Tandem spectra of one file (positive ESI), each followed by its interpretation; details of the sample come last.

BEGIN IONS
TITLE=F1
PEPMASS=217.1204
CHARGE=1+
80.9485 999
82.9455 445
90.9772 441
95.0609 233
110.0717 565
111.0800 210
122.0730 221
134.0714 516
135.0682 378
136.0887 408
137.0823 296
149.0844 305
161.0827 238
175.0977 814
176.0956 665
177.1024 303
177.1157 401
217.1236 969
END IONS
Fragments with one fitting formula: 134.0714 C7H8N3+, 95.0609 C5H7N2+. Retention 457 s.

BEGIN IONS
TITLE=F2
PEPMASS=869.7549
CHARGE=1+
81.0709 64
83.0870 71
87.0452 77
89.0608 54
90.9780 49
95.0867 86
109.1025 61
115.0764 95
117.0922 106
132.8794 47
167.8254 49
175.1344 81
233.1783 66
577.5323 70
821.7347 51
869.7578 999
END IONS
Best ion formula, uncertain: C56H101O6+. A better scan would help confirm this. Retention 457 s.

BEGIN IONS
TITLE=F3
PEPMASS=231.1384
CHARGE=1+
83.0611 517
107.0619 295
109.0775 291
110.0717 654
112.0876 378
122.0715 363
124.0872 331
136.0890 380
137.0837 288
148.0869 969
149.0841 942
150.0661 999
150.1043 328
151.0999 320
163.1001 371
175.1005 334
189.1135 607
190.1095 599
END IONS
Fragments with one fitting formula: 124.0872 C6H10N3+, 83.0611 C4H7N2+. Retention 461 s.

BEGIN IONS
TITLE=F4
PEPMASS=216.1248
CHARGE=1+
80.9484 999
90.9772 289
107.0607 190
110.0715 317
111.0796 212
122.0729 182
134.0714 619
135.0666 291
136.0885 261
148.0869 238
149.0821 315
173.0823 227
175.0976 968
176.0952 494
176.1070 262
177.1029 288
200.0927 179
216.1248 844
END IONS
Composition C11H14N5+; not identified further. Another ion of the same compound would help confirm this. Retention 458 s.
Fragment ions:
  m/z 107.0607 C6H7N2+
  m/z 110.0715 C5H8N3+
  m/z 134.0714 C7H8N3+ (C4H6N2 lost)
  m/z 135.0666 C6H7N4+ (C5H7N lost)
  m/z 148.0869 C8H10N3+ (C3H4N2 lost)
  m/z 149.0821 C7H9N4+ (C4H5N lost)
  m/z 173.0823 C9H9N4+ (C2H5N lost)
  m/z 175.0976 C9H11N4+ (C2H3N lost)
  m/z 176.1070 C9H12N4+•
  m/z 200.0927 C10H10N5+ (CH4 lost)
  m/z 216.1248 C11H14N5+ (precursor)

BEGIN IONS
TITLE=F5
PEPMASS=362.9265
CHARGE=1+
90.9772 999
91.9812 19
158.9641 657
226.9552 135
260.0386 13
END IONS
Probably not a sample metabolite as such: salt cluster ion, C5H5O10Na6+. Retention 461 s.

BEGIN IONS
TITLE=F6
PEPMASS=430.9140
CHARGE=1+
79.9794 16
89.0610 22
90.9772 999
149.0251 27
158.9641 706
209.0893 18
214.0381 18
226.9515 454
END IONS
Probably not a sample metabolite as such: salt cluster ion, C6H6O12Na7+. Retention 460 s.

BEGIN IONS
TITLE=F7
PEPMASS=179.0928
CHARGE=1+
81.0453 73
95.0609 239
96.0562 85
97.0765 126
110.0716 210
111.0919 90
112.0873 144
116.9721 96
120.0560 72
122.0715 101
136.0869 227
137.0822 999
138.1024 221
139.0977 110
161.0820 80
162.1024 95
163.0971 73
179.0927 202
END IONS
C8H11N4O+; most likely C8H10N4O as [M+H]+. No structure assigned. Retention 461 s.
Fragment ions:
  m/z 81.0453 C4H5N2+ (C4H6N2O lost)
  m/z 95.0609 C5H7N2+ (C3H4N2O lost)
  m/z 96.0562 C4H6N3+ (C4H5NO lost)
  m/z 97.0765 C5H9N2+ (C3H2N2O lost)
  m/z 110.0716 C5H8N3+ (C3H3NO lost)
  m/z 111.0919 C6H11N2+ (C2N2O lost)
  m/z 112.0873 C5H10N3+ (C3HNO lost)
  m/z 120.0560 C6H6N3+ (C2H5NO lost)
  m/z 122.0715 C6H8N3+ (C2H3NO lost)
  m/z 136.0869 C7H10N3+ (HNCO lost)
  m/z 137.0822 C6H9N4+ (C2H2O lost)
  m/z 161.0820 C8H9N4+ (H2O lost)
  m/z 179.0927 C8H11N4O+ (precursor)

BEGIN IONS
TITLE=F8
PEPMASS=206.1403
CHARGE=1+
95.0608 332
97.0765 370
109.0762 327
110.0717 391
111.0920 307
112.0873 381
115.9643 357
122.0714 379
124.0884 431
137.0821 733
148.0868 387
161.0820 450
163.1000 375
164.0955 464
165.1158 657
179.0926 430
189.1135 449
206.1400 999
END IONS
Best ion formula, uncertain: C10H16N5+. Retention 458 s.
Fragment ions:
  m/z 95.0608 C5H7N2+
  m/z 97.0765 C5H9N2+
  m/z 109.0762 C6H9N2+ (C4H7N3 lost)
  m/z 110.0717 C5H8N3+ (C5H8N2 lost)
  m/z 111.0920 C6H11N2+ (C4H5N3 lost)
  m/z 112.0873 C5H10N3+ (C5H6N2 lost)
  m/z 122.0714 C6H8N3+ (C4H8N2 lost)
  m/z 137.0821 C6H9N4+ (C4H7N lost)
  m/z 148.0868 C8H10N3+ (C2H6N2 lost)
  m/z 161.0820 C8H9N4+ (C2H7N lost)
  m/z 189.1135 C10H13N4+ (NH3 lost)
  m/z 206.1400 C10H16N5+ (precursor)

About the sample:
Listed for the study as a whole: Homo sapiens, environmental samples
Acquired on: Orbitrap (Q-Exactive)
Study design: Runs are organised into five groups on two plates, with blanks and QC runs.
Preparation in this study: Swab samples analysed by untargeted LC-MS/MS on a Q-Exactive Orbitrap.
Sample metadata: material: swab
Accession: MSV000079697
